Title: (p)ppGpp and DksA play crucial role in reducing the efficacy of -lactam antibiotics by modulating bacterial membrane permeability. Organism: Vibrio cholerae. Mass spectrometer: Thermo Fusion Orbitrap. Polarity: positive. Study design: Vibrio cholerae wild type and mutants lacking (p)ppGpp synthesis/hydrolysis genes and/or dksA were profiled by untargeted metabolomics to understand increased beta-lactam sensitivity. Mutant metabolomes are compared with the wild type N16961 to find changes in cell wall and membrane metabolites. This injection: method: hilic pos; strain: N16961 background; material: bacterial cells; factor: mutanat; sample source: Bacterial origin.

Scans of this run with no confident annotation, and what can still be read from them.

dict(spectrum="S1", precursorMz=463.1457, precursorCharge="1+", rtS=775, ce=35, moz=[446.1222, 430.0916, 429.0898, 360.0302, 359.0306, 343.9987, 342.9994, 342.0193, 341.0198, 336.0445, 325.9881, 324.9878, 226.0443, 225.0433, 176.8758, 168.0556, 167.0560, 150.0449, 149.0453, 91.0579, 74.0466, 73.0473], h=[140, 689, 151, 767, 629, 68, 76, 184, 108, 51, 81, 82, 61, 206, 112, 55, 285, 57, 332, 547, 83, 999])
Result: Reads as siloxane background ion.

dict(spectrum="S2", precursorMz=279.1591, rtS=775, ce=35, moz=[219.0579, 201.0468, 149.0240, 121.0290, 103.0759, 85.1015, 71.0860, 59.0495, 57.0703], h=[140, 63, 999, 44, 191, 67, 106, 318, 240], assignment=["", "", "C8H5O3+ loss of C8H18O", "C7H5O2+ loss of C9H18O2", "C5H11O2+ loss of C11H12O2", "C6H13+ loss of C10H10O4", "C5H11+", "C3H7O+", "C4H9+"])
Result: Ion C16H23O4+, likely [M+H]+ of C16H22O4; structure open. Likely class: Benzene and substituted derivatives.
Ranked candidates for C16H22O4 [M+H]+: Dibutyl phthalate, CCCCOC(=O)c1ccccc1C(=O)OCCCC (0.28); Octyl hydrogen phthalate, CCCCCCCCOC(=O)c1ccccc1C(=O)O (0.10); Diisobutyl phthalate, CC(C)COC(=O)c1ccccc1C(=O)OCC(C)C (0.07); not listed (0.55)

dict(spectrum="S3", precursorMz=193.1434, precursorCharge="1+", rtS=776, ce=35, moz=[59.0495], h=[999], assignment=["C3H7O+ loss of C6H14O3"])
Result: Ion C9H21O4+, likely [M+H]+ of C9H20O4; structure open.
Ranked candidates for C9H20O4 [M+H]+: CC(CO)OCCCOCCCO (in silico) (0.07); OCCCCOCCOCCCO (in silico) (0.04); CCOCCC(OCC)OCCO (in silico) (0.03); not listed (0.86)

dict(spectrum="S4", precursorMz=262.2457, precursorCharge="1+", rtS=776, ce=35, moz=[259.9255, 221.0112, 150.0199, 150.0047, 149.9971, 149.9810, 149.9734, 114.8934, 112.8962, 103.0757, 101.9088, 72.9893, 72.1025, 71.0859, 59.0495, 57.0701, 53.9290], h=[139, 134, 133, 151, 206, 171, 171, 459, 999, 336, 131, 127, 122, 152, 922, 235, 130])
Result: The ion is C15H33O3+. The selected precursor is its M+1 isotope peak.

dict(spectrum="S5", precursorMz=278.2690, precursorCharge="1+", rtS=776, ce=35, moz=[219.0576, 149.0242, 121.0866, 103.0759, 85.1016, 71.0860, 59.0495, 57.0703], h=[59, 151, 215, 999, 352, 416, 910, 216], assignment=["", "", "C5H13O3+ loss of C10H23N", "C5H11O2+ loss of C10H25NO", "C6H13+ loss of C9H23NO3", "C5H11+", "C3H7O+", "C4H9+"])
Result: [M+NH4]+ of C15H32O3; a weak lead is 1-[2-(2-methoxyethoxy)ethoxy]decane, CCCCCCCCCCOCCOCCOC or something close to it. Likely class: Organooxygen compounds.
Ranked candidates for C15H32O3 [M+NH4]+: 1-[2-(2-methoxyethoxy)ethoxy]decane, CCCCCCCCCCOCCOCCOC (0.52); 2-(1-decoxypropan-2-yloxy)ethanol, CCCCCCCCCCOCC(C)OCCO (0.04); not listed (0.44)

dict(spectrum="S6", precursorMz=419.3157, precursorCharge="1+", rtS=776, ce=35, moz=[265.2428, 175.0119, 173.7928, 149.0238, 141.9643, 135.8889, 134.8896, 133.8327, 112.8962, 101.8779, 93.0873, 85.1015, 79.0292, 71.0860, 57.0702], h=[76, 80, 69, 999, 64, 67, 77, 66, 151, 65, 68, 307, 69, 608, 249], assignment=["", "", "", "C8H5O3+", "", "", "", "", "", "", "", "C6H13+", "", "C5H11+", "C4H9+"])
Result: Ion C26H43O4+, likely [M+H]+ of C26H42O4; structure open. Likely class: Benzene and substituted derivatives. This scan alone may not settle the call.
Ranked candidates for C26H42O4 [M+H]+: Diisononyl phthalate, CC(C)CCCCCCOC(=O)c1ccccc1C(=O)OCCCCCCC(C)C (0.30); Bis(3,5,5-trimethylhexyl) phthalate, CC(CCOC(=O)c1ccccc1C(=O)OCCC(C)CC(C)(C)C)CC(C)(C)C (0.06); Dinonyl phthalate, CCCCCCCCCOC(=O)c1ccccc1C(=O)OCCCCCCCCC (0.03); Octyl decyl phthalate, CCCCCCCCCCOC(=O)c1ccccc1C(=O)OCCCCCCCC (0.03); not listed (0.58)

dict(spectrum="S7", precursorMz=251.1853, rtS=776, ce=35, moz=[176.8762, 166.0045, 117.0916, 116.1329, 94.9299, 74.0459, 59.0495, 57.0339], h=[141, 64, 80, 55, 85, 68, 999, 126], assignment=["", "", "C6H13O2+ loss of C6H14O3", "", "", "", "C3H7O+ loss of C9H20O4", "C3H5O+ loss of C9H22O4"])
Result: Tentatively Tetrapropylene glycol, CC(O)COC(C)COC(C)COC(C)CO (C12H26O5, [M+H]+). Likely class: Organooxygen compounds.
Ranked candidates for C12H26O5 [M+H]+: Tetrapropylene glycol, CC(O)COC(C)COC(C)COC(C)CO (0.52); CC(O)COC(C)COCC(C)OCC(C)O (0.06); 1-[2-[2-(2-hydroxypropoxy)propoxy]propoxy]propan-2-ol, CC(O)COCC(C)OCC(C)OCC(C)O (0.05); CC(O)COCC(C)OC(C)COCC(C)O (0.05); 3-[3-[3-(3-hydroxypropoxy)propoxy]propoxy]propan-1-ol, OCCCOCCCOCCCOCCCO (0.05); not listed (0.27)

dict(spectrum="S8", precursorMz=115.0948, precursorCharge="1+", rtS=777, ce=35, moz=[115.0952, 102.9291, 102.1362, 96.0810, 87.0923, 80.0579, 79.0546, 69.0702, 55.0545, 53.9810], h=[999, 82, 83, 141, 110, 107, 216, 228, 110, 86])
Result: Tentatively Caprolactam, OC1=NCCCCC1 (C6H11NO, [M+H]+). The selected precursor is its M+1 isotope peak. The spectrum may be mixed.

dict(spectrum="S9", precursorMz=171.1492, rtS=777, ce=35, moz=[171.1493, 115.8472, 112.8963, 94.9300, 89.0712, 86.9815, 72.0449, 55.0545, 52.0549, 51.9803], h=[507, 165, 233, 413, 575, 201, 999, 254, 194, 140], assignment=["C9H19N2O+ precursor", "", "", "", "C3H9N2O+ loss of C6H10", "", "C3H6NO+ loss of C6H13N", "C4H7+ loss of C5H12N2O", "", ""])
Result: Ion C9H19N2O+, likely [M+H]+ of C9H18N2O; structure open. This scan alone may not settle the call.
Ranked candidates for C9H18N2O [M+H]+: 3-Cyclohexyl-1,1-dimethylurea, CN(C)C(=O)NC1CCCCC1 (0.42); N,N,4,4,6-pentamethyl-5,6-dihydro-1,3-oxazin-2-amine, CC1CC(C)(C)N=C(N(C)C)O1 (0.03); not listed (0.55)

dict(spectrum="S10", precursorMz=250.2013, rtS=777, ce=35, moz=[176.8760, 157.1228, 135.8787, 101.0596, 99.0810, 90.8647, 63.0465, 59.0495, 57.0339], h=[210, 101, 56, 63, 93, 69, 54, 351, 999], assignment=["", "C9H17O2+ loss of C3H11NO2", "", "C5H9O2+ loss of C7H19NO2", "C6H11O+ loss of C6H17NO3", "", "", "C3H7O+ loss of C9H21NO3", "C3H5O+ loss of C9H23NO3"])
Result: Ion formula probably C12H28NO4+.
Ranked candidates for C12H24O4 [M+NH4]+: C=CCOCC(C)OCC(C)OCC(C)O (0.31); 2-[2-(2-prop-2-enoxypropoxy)propoxy]propan-1-ol, C=CCOC(C)COC(C)COC(C)CO (0.05); not listed (0.64)

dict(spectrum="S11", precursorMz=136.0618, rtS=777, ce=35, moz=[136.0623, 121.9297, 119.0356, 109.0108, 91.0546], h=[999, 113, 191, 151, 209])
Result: The ion is C5H6N5+.

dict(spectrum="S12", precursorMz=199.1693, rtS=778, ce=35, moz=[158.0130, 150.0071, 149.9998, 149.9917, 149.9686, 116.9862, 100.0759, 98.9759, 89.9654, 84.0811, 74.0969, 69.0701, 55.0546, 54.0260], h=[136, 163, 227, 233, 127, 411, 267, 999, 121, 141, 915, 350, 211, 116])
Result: No confident match or formula. The spectrum may be mixed.

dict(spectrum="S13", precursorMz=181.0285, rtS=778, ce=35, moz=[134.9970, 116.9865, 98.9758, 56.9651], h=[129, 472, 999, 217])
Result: Reads as inorganic or metal-containing ion.

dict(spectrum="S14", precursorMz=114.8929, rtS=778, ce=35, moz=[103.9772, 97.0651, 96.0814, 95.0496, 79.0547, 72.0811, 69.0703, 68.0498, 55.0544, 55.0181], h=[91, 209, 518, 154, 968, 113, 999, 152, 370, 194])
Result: Unknown. The spectrum may be mixed.

dict(spectrum="S15", precursorMz=139.1118, rtS=778, ce=35, moz=[139.1121, 97.0651, 94.9301, 69.0340], h=[819, 142, 186, 999], assignment=["C9H15O+ precursor", "C6H9O+ loss of C3H6", "", "C4H5O+ loss of C5H10"])
Result: Tentatively Isophorone, CC1=CC(=O)CC(C)(C)C1 (C9H14O, [M+H]+).
Ranked candidates for C9H14O [M+H]+: Isophorone, CC1=CC(=O)CC(C)(C)C1 (0.53); 3,4,5-trimethylcyclohex-2-en-1-one, CC1=CC(=O)CC(C)C1C (0.07); 4-ethyl-3,4-dimethylcyclopent-2-en-1-one, CCC1(C)CC(=O)C=C1C (0.05); 5-ethyl-3-methylcyclohex-2-en-1-one, CCC1CC(=O)C=C(C)C1 (0.03); not listed (0.32)

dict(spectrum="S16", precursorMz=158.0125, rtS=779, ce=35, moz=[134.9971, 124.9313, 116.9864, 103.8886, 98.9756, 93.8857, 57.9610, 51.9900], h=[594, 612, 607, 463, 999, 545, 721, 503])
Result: Reads as inorganic or metal-containing ion.

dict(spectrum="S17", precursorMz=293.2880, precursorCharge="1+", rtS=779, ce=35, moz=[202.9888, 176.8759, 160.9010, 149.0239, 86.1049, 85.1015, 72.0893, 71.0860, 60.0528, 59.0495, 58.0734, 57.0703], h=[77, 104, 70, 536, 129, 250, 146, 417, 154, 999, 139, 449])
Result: Ion C16H38NO3+, likely [M+NH4]+ of C16H34O3; structure open. The selected precursor is its M+1 isotope peak.

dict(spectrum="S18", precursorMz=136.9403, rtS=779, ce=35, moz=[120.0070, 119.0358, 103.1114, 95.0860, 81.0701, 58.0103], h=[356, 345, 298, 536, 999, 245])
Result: Unknown.

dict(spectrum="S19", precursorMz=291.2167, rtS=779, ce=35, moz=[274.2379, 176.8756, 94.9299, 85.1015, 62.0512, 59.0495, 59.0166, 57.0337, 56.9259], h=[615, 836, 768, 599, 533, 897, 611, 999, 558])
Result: Ion formula probably C15H31O5+. Much of the strong signal is not assigned to this ion.

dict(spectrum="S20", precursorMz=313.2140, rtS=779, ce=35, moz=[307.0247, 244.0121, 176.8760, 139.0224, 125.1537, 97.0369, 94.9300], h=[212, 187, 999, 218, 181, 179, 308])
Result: The ion is C16H34KO3+. This ion alone may not settle the call. Much of the strong signal is not assigned to this ion.

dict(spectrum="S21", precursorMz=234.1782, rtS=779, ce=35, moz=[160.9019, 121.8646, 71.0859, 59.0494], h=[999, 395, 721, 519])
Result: Ion formula probably C12H25O4+. The selected precursor is its M+1 isotope peak.

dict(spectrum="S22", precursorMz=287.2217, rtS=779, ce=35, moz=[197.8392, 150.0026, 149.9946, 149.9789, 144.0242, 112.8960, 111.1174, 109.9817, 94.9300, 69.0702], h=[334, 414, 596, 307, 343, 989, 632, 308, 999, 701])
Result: Ion formula probably C16H31O4+. Much of the strong signal is not assigned to this ion.
